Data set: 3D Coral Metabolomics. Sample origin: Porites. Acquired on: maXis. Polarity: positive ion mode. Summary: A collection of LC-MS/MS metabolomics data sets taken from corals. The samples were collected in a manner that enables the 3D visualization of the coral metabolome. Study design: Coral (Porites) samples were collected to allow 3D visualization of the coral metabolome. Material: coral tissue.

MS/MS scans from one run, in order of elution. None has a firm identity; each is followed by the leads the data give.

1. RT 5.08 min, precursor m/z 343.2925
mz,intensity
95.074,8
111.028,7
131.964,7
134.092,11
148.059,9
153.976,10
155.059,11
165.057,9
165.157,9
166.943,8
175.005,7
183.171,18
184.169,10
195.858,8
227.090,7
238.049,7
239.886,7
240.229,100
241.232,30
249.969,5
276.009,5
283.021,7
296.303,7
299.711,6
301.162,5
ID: Ion formula C19H39N2O3+; adduct and structure open. This scan alone may not settle the call. Much of the strong signal is not assigned to this ion.

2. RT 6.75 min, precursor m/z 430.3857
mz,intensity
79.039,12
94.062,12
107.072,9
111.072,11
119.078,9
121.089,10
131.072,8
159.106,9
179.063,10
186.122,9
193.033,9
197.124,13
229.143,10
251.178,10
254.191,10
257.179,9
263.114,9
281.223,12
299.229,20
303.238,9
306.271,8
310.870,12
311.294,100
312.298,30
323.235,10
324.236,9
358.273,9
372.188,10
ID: Fragments with one fitting formula: 79.039 C2H7O3+. Formula: undetermined. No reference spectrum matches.

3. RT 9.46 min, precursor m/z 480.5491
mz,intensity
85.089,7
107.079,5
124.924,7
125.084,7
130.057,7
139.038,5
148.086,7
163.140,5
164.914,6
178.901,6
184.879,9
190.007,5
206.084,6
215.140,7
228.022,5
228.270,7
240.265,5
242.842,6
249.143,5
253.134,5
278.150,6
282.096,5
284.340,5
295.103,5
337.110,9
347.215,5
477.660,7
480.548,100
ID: Ion formula probably C33H70N+.

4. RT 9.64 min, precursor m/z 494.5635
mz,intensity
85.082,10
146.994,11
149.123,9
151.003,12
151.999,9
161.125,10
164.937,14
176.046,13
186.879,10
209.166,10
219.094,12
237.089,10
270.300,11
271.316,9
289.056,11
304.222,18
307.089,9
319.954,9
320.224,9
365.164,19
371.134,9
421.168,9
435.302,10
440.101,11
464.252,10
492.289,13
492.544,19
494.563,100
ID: Ion formula probably C34H72N+. This scan alone may not settle the call. Much of the strong signal is not assigned to this ion.

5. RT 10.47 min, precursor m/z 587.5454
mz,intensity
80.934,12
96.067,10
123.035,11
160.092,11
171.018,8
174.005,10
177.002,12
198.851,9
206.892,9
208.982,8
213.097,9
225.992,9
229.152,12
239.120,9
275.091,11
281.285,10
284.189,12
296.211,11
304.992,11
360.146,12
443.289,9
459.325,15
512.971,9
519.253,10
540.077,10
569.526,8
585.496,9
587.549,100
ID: Ion formula C36H72N2NaO2+; adduct and structure open. Another ion of the same compound would help confirm this.

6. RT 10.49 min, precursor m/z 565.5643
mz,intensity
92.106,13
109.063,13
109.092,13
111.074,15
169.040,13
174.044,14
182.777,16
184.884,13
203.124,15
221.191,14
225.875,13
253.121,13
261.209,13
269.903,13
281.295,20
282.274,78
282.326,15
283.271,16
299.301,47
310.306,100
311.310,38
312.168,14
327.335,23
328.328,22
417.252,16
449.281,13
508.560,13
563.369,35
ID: Ion formula probably C36H73N2O2+. Much of the strong signal is not assigned to this ion.

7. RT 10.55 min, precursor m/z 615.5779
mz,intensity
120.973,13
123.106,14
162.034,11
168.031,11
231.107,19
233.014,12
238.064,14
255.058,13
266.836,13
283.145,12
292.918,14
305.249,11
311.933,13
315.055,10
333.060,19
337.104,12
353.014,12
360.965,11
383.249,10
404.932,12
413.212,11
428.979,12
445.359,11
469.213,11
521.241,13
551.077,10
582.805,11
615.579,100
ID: Ion formula probably C38H76N2NaO2+. Another ion of the same compound would help confirm this.

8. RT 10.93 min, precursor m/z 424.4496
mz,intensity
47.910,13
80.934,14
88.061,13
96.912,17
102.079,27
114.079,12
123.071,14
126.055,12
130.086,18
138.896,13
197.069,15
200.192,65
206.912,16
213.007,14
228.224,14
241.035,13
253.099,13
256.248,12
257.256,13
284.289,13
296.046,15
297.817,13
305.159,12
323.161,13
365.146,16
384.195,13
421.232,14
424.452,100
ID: Ion formula probably C28H58NO+. This scan alone may not settle the call. Much of the strong signal is not assigned to this ion.

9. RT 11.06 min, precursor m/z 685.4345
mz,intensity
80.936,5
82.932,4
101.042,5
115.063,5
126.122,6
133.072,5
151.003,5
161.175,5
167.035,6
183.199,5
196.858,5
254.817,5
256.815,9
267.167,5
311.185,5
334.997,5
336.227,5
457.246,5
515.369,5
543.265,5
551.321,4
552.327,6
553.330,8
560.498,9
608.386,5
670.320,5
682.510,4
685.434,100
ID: Ion formula probably C42H63NaO4P+. Another ion of the same compound would help confirm this.

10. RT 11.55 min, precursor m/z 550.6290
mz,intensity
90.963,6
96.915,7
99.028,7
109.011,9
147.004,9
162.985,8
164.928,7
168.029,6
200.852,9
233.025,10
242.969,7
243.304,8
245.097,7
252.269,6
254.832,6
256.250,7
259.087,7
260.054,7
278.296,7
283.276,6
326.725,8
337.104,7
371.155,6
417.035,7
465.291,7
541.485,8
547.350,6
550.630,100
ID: Ion formula probably C38H80N+.

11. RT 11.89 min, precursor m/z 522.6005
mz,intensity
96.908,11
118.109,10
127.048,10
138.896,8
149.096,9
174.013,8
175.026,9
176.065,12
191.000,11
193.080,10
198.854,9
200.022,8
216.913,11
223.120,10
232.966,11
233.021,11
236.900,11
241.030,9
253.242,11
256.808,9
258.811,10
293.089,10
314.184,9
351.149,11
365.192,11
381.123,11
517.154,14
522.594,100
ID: Ion formula probably C36H76N+. This scan alone may not settle the call. Much of the strong signal is not assigned to this ion.

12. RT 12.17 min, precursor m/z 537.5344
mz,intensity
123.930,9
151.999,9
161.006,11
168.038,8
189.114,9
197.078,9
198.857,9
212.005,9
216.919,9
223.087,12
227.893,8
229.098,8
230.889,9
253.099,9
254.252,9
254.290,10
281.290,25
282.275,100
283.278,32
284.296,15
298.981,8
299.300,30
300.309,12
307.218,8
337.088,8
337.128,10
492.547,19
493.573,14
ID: Ion C34H69N2O2+, likely [M+H]+ of C34H68N2O2; structure open. Much of the strong signal is not assigned to this ion.
